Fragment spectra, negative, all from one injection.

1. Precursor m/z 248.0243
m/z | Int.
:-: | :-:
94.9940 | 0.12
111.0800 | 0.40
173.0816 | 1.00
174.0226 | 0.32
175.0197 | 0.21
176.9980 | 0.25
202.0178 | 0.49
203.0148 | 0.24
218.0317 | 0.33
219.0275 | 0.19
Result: Neutral losses: CH2O2 to 202.0178, C2H2O3 to 174.0226. RT = 8.2 min CE 30.

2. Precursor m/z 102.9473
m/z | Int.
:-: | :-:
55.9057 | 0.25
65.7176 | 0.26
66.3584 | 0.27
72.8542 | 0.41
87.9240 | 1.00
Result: Likely inorganic or metal-containing ion. Confidence 0.80. RT = 8.1 min CE 30.

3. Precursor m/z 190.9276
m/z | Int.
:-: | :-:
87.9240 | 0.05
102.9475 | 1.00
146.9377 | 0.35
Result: Likely inorganic or metal-containing ion. Confidence 0.80. RT = 8.1 min CE 30.

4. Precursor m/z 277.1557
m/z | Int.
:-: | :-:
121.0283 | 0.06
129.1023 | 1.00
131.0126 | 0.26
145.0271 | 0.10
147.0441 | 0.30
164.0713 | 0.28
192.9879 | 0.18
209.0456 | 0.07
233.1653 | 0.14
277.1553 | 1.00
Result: Neutral losses: CO2 to 233.1653. Formula candidates: C15H21N2O3-, score 0.58. If right, neutral C15H22N2O3, [M-H]-. If C15H21N2O3-: fragment formulas: 164.0713 C9H10NO2-, 147.0441 C9H7O2-, 129.1023 C6H13N2O-, 121.0283 C7H5O2-. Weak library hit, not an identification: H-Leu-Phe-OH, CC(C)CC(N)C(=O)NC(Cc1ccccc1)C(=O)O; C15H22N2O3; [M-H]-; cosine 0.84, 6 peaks. RT = 8.0 min CE 30.

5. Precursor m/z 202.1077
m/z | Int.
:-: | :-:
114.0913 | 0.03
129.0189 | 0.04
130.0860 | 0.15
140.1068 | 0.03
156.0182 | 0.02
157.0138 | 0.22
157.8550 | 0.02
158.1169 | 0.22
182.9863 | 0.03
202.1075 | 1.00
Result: Ion C9H16NO4-, likely [M-H]- of C9H17NO4; structure open. Class: Carboxylic acids and derivatives. Confidence 0.90. RT = 8.4 min CE 30.
Annotated peaks: m/z 202.1075 C9H16NO4- (precursor); m/z 158.1169 C8H16NO2- loss of CO2; m/z 140.1068 C8H14NO- loss of CH2O3; m/z 130.0860 C6H12NO2- loss of C3H4O2; m/z 129.0189 C5H5O4- loss of C4H11N; m/z 114.0913 C6H12NO- loss of C3H4O3

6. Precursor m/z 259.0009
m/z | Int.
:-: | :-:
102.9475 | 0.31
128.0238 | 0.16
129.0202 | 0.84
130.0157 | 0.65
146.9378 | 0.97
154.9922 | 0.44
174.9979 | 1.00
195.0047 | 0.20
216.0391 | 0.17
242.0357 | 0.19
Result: The ion is C10H8ClO6-. This ion alone may not settle the call. Some main peaks are unassigned, so the spectrum may be mixed. RT = 8.3 min CE 30.

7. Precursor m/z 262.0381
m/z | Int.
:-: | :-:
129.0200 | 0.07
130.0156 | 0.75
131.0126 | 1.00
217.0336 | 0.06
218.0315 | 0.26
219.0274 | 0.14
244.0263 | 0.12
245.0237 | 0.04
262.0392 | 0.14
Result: Likely metal adduct ion. Confidence 0.60. RT = 8.7 min CE 30.

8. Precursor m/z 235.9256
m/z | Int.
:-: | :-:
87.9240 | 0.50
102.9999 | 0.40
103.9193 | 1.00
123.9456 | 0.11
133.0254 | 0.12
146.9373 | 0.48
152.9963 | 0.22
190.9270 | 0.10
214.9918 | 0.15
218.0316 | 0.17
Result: Likely inorganic or metal-containing ion. Confidence 0.80. RT = 8.6 min CE 30.

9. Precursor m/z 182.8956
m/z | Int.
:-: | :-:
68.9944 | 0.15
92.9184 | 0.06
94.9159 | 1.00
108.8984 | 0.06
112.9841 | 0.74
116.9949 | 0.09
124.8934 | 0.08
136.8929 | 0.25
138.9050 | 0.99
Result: Likely inorganic or metal-containing ion. Confidence 0.80. RT = 8.8 min CE 30.

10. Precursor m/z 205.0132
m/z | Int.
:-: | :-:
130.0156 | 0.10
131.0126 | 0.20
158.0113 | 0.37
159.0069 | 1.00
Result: Neutral losses: CH2O2 to 159.0069, C2H2O3 to 131.0126. Formula candidates: C5H6ClN4O3-, score 0.80. RT = 8.3 min CE 30.

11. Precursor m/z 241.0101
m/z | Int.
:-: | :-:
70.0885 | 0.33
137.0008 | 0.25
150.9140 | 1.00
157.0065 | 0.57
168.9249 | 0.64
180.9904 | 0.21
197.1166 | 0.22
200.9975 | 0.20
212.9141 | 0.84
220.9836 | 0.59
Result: The ion is C6H4F7O2-. Some main peaks are unassigned, so the spectrum may be mixed. RT = 8.8 min CE 30.

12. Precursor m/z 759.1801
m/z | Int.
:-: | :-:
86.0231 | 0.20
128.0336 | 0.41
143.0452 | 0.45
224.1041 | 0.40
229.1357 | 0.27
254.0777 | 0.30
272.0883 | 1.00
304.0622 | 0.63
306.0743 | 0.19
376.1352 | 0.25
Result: Unknown. RT = 8.7 min CE 30.

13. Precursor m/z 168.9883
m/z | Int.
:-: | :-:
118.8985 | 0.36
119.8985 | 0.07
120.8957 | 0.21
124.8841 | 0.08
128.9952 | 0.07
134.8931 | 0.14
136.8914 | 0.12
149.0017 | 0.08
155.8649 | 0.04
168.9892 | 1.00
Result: Likely inorganic or metal-containing ion. Confidence 0.80. RT = 8.3 min CE 30.

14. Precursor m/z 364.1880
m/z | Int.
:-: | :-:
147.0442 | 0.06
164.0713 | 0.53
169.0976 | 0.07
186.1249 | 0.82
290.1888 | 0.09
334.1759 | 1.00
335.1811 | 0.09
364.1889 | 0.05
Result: Tentatively Leu-Ser-Phe, CC(C)CC(N)C(=O)NC(CO)C(=O)NC(Cc1ccccc1)C(=O)O or a related isomer (C18H27N3O5, [M-H]-). Class: Polypeptides. Confidence 0.52. RT = 8.8 min CE 30.
Candidates for C18H27N3O5 [M-H]-, with the chance of each: Leu-Ser-Phe, CC(C)CC(N)C(=O)NC(CO)C(=O)NC(Cc1ccccc1)C(=O)O, p=0.19; Ile-Ser-Phe, CCC(C)C(N)C(=O)NC(CO)C(=O)NC(Cc1ccccc1)C(=O)O, p=0.10; none of these, p=0.71
Annotated peaks: m/z 364.1889 C18H26N3O5- (precursor); m/z 334.1759 C17H24N3O4- loss of CH2O; m/z 169.0976 C8H13N2O2- loss of C10H13NO3; m/z 164.0713 C9H10NO2-; m/z 147.0442 C9H7O2-

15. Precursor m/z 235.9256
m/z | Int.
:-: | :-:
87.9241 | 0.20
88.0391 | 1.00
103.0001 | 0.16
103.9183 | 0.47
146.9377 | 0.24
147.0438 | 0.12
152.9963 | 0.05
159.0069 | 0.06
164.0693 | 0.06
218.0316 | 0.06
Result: Likely inorganic or metal-containing ion. A better scan would help confirm this. Confidence 0.78. RT = 8.1 min CE 30.

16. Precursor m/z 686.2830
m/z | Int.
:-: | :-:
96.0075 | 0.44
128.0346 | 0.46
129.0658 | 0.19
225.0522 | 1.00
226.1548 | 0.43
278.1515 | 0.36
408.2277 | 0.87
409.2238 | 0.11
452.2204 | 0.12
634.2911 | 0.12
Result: Unknown. RT = 8.0 min CE 30.

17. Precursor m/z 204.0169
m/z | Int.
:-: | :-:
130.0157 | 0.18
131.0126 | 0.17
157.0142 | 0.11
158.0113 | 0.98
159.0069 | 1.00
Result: Neutral losses: CH2O2 to 158.0113, C2H2O3 to 130.0157. RT = 8.0 min CE 30.

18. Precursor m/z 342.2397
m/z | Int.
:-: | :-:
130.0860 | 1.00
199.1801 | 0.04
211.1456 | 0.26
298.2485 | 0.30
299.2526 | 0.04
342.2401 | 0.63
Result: Neutral losses: CO2 to 298.2485. Formula candidates: C17H32N3O4-, score 0.83. If right, neutral C17H33N3O4, [M-H]-. If C17H32N3O4-: peaks explained: 298.2485 C16H32N3O2-, 199.1801 C11H23N2O-, 130.0860 C6H12NO2-. RT = 8.7 min CE 30.

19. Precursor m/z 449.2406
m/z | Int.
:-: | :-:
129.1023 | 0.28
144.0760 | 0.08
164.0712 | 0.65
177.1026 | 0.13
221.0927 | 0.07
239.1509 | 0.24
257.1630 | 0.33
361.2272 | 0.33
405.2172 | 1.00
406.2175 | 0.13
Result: Ion C22H33N4O6-, likely [M-H]- of C22H34N4O6; structure open. Confidence 0.80. RT = 8.2 min CE 30.
Candidates for C22H34N4O6 [M-H]-, with the chance of each: CCC(C)C(N)C(=O)NC(C)C(=O)NC(C(=O)NC(Cc1ccccc1)C(=O)O)C(C)O (in silico), p=0.08; CC(C)CC(N)C(=O)NC(C)C(=O)NC(C(=O)NC(Cc1ccccc1)C(=O)O)C(C)O (in silico), p=0.04; none of these, p=0.88
Annotated peaks: m/z 406.2175 C20H30N4O5-•; m/z 257.1630 C16H21N2O- loss of C6H12N2O5; m/z 239.1509 C13H21NO3-•; m/z 177.1026 C10H13N2O-; m/z 164.0712 C9H10NO2-; m/z 144.0760 C5H10N3O2-; m/z 129.1023 C6H13N2O-

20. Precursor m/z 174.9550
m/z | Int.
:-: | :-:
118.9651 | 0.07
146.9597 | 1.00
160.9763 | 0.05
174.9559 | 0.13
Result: Likely calcium adduct ion: CaC3H3O6-. Confidence 0.89. RT = 8.7 min CE 30.

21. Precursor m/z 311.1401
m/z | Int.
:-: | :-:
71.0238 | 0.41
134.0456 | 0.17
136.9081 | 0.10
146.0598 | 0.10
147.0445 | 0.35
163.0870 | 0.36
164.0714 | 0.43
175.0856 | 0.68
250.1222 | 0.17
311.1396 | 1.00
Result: No annotation. RT = 8.3 min CE 30.

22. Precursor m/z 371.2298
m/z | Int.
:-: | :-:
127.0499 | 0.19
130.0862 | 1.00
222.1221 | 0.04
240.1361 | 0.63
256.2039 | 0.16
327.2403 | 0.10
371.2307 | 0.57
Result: Formula candidates: C17H31N4O5-, score 0.58. If right, neutral C17H32N4O5, [M-H]-. If C17H31N4O5-: peaks explained: 222.1221 C11H16N3O2-, 130.0862 C6H12NO2-, 127.0499 C5H7N2O2-. RT = 8.7 min CE 30.

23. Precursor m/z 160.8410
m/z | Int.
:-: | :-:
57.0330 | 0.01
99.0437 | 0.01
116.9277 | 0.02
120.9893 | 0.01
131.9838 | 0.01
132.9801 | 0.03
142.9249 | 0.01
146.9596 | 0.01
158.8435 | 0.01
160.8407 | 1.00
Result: Likely inorganic or metal-containing ion. Confidence 0.80. RT = 8.5 min CE 30.

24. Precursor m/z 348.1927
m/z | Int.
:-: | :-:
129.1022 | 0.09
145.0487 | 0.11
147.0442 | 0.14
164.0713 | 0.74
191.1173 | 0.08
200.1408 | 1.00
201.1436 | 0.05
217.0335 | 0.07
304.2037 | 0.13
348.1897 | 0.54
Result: Ion C18H26N3O4-, likely [M-H]- of C18H27N3O4; structure open. Class: Polypeptides. Confidence 1.00. RT = 8.6 min CE 30.
Candidates for C18H27N3O4 [M-H]-, with the chance of each: Leu-Ala-Phe, CC(C)CC(N)C(=O)NC(C)C(=O)NC(Cc1ccccc1)C(=O)O, p=0.18; Ile-Ala-Phe, CCC(C)C(N)C(=O)NC(C)C(=O)NC(Cc1ccccc1)C(=O)O, p=0.06; none of these, p=0.76
Annotated peaks: m/z 348.1897 C18H26N3O4- (precursor); m/z 191.1173 C11H15N2O- loss of C7H11NO3; m/z 164.0713 C9H10NO2- loss of C9H16N2O2; m/z 147.0442 C9H7O2-; m/z 145.0487 C6H9O4-; m/z 129.1022 C6H13N2O-

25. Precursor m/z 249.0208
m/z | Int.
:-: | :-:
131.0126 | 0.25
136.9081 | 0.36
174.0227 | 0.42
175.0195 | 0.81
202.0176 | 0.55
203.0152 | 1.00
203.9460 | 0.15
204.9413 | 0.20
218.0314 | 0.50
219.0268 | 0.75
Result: Neutral losses: C2H2O3 to 175.0195. RT = 8.5 min CE 30.

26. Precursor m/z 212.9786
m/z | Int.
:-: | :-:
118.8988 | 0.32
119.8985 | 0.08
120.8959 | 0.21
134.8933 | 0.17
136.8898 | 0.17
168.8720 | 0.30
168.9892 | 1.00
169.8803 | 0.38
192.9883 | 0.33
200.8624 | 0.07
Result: Likely inorganic or metal-containing ion. Confidence 0.80. RT = 8.5 min CE 30.

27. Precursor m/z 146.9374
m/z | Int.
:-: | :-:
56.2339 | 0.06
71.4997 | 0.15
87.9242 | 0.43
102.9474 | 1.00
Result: Likely iron adduct ion: FeC2H3O4-. Confidence 0.96. RT = 8.2 min CE 30.

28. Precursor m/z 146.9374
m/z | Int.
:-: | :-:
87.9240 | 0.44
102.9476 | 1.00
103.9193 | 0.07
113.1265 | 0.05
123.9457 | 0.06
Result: Likely iron adduct ion: FeC2H3O4-. Confidence 0.96. RT = 8.3 min CE 30.

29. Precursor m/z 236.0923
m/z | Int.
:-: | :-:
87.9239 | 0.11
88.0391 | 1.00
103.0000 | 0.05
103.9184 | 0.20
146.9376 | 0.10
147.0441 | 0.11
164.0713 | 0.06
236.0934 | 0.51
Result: Formula candidates: C12H14NO4-, score 0.78. If right, neutral C12H15NO4, [M-H]-. If C12H14NO4-: fragments: 164.0713 C9H10NO2-, 147.0441 C9H7O2-, 88.0391 C3H6NO2-. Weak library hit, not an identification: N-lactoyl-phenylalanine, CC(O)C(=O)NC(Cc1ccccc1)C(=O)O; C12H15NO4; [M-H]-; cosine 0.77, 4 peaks. The spectrum may be mixed. RT = 8.7 min CE 30.

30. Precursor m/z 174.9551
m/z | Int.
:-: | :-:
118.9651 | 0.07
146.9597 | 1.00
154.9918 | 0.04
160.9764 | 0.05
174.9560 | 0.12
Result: Likely calcium adduct ion: CaC3H3O6-. Confidence 0.89. RT = 8.3 min CE 30.

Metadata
Organism or sample type: Homo sapiens
MS platform: Agilent 6545 QTOF
Material: breast cancer cells
Genotype: control (empty vector)
Extract: 80% methanol
Strain: MDA-MB-231
Sample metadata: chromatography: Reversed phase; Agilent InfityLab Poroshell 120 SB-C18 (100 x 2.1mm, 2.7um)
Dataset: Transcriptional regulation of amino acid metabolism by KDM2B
